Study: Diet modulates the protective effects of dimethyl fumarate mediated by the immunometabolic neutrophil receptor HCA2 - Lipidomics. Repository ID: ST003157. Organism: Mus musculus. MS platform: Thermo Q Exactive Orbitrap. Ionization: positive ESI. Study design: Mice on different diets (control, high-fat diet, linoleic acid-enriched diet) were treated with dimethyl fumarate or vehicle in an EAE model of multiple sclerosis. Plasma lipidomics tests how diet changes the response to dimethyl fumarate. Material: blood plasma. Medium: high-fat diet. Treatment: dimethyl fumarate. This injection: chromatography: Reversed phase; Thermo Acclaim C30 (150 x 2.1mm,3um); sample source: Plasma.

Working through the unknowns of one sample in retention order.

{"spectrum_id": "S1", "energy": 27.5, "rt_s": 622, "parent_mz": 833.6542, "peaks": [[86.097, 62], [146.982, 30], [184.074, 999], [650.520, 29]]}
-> Ion formula probably C47H91N2NaO6P+. Estimated probability 0.67.
Annotated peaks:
86.097 C5H12N+

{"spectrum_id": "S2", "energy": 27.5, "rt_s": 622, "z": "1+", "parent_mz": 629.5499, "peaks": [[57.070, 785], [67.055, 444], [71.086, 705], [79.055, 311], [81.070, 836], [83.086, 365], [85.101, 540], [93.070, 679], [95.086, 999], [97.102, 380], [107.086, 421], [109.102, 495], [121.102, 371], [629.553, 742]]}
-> Ion formula probably C41H73O4+. Estimated probability 0.74.
Annotated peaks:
629.553 C41H73O4+ precursor
121.102 C9H13+
109.102 C8H13+
107.086 C8H11+
97.102 C7H13+
95.086 C7H11+
93.070 C7H9+
85.101 C6H13+
83.086 C6H11+
81.070 C6H9+
79.055 C6H7+
71.086 C5H11+
67.055 C5H7+
57.070 C4H9+

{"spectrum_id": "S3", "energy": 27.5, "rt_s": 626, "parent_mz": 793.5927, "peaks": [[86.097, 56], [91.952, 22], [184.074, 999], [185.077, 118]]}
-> Probably PC O-38:6, C46H82NO7P, as [M+H]+. The selected precursor is its M+1 isotope peak. Estimated probability 0.87.

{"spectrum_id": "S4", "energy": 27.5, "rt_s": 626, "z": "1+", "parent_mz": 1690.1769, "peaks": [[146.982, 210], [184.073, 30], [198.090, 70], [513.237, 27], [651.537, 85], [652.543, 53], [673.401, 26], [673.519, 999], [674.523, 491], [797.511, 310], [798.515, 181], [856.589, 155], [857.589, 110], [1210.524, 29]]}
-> Ion formula C96H168N2NaO16P2+; adduct and structure open. This ion alone may not settle the call. Some main peaks are unassigned, so the spectrum may be mixed.

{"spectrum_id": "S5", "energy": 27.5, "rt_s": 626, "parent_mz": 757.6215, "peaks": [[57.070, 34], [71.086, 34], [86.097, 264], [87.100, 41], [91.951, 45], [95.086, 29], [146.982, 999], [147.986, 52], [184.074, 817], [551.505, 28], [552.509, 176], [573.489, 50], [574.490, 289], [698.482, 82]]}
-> Ion formula C43H86N2O6P+; adduct and structure open. The spectrum may be mixed.

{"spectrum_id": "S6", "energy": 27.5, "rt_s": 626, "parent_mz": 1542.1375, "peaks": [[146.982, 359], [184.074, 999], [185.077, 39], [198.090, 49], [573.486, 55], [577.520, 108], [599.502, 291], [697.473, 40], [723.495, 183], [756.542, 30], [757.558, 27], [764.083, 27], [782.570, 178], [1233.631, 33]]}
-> Probably PC 34:1, C42H82NO8P, as [2M+Na]+. This ion alone may not settle the call. Estimated probability 0.87.
Annotated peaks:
146.982 C2H5NaO4P+

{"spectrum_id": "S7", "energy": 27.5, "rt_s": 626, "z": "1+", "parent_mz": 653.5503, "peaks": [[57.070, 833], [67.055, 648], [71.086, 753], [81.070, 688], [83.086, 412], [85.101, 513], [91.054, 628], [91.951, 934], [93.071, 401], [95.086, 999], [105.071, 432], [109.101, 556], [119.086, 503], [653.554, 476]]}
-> Likely formula C43H74O5 ([M+H-H2O]+, ion C43H73O4+). This scan alone may not settle the call. Estimated probability 0.82.
Annotated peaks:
653.554 C43H73O4+ precursor
119.086 C9H11+
109.101 C8H13+
105.071 C8H9+
95.086 C7H11+
93.071 C7H9+
91.054 C7H7+
85.101 C6H13+
83.086 C6H11+
81.070 C6H9+
71.086 C5H11+
67.055 C5H7+
57.070 C4H9+

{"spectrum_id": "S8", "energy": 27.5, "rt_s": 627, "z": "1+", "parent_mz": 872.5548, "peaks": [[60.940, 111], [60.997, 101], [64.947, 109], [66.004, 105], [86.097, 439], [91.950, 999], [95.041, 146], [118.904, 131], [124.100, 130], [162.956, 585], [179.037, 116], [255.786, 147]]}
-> Ion formula probably C48H84KNO8P+. This ion alone may not settle the call. Some main peaks are unassigned, so the spectrum may be mixed.

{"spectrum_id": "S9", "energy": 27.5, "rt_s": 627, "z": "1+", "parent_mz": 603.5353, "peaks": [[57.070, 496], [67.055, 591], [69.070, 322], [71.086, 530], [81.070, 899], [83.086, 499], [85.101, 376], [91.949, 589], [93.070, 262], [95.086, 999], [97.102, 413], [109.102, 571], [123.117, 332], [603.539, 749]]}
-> Likely formula C39H72O5 ([M+H-H2O]+, ion C39H71O4+). Estimated probability 0.79.
Annotated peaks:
603.539 C39H71O4+ precursor
123.117 C9H15+
109.102 C8H13+
97.102 C7H13+
95.086 C7H11+
93.070 C7H9+
85.101 C6H13+
83.086 C6H11+
81.070 C6H9+
71.086 C5H11+
69.070 C5H9+
67.055 C5H7+
57.070 C4H9+

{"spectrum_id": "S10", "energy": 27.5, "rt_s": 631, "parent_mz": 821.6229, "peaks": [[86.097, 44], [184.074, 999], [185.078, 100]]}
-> Probably PC O-40:6, C48H86NO7P, as [M+H]+. The selected precursor is its M+1 isotope peak. Estimated probability 0.79.

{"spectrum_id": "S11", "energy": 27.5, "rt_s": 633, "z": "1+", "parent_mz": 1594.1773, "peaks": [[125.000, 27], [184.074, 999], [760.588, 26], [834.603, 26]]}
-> Probably PC 36:2, C44H84NO8P, as [2M+Na]+. This ion alone may not settle the call. Estimated probability 0.79.

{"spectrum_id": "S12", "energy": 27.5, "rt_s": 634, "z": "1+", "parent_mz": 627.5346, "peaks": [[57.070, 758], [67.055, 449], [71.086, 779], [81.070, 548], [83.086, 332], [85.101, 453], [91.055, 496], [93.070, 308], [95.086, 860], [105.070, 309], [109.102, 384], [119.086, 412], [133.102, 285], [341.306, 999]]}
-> Ion formula probably C41H71O4+. Estimated probability 0.51.
Annotated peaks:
341.306 C21H41O3+
133.102 C10H13+
119.086 C9H11+
109.102 C8H13+
105.070 C8H9+
95.086 C7H11+
93.070 C7H9+
91.055 C7H7+
85.101 C6H13+
83.086 C6H11+
81.070 C6H9+
71.086 C5H11+
67.055 C5H7+
57.070 C4H9+

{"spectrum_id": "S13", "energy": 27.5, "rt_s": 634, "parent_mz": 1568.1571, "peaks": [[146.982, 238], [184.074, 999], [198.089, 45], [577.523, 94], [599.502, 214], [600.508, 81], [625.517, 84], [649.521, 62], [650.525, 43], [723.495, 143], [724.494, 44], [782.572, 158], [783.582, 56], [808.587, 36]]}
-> Tentatively the lipid PC 36:3 (C44H82NO8P, [2M+H]+). This ion alone may not settle the call. Estimated probability 0.64.
Annotated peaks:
198.089 C6H17NO4P+
184.074 C5H15NO4P+

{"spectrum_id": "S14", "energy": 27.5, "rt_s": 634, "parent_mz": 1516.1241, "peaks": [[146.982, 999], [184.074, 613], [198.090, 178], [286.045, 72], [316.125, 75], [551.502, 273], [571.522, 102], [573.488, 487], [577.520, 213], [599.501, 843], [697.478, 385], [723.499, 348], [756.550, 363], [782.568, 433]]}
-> Ion formula probably C84H161N2O16P2+. This ion alone may not settle the call. Some main peaks are unassigned, so the spectrum may be mixed.

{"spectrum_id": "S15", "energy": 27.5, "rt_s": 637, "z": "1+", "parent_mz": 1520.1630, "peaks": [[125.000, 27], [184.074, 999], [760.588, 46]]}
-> Probably PC 34:1, C42H82NO8P, as [2M+H]+. This ion alone may not settle the call. Estimated probability 0.87.
Annotated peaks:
184.074 C5H15NO4P+
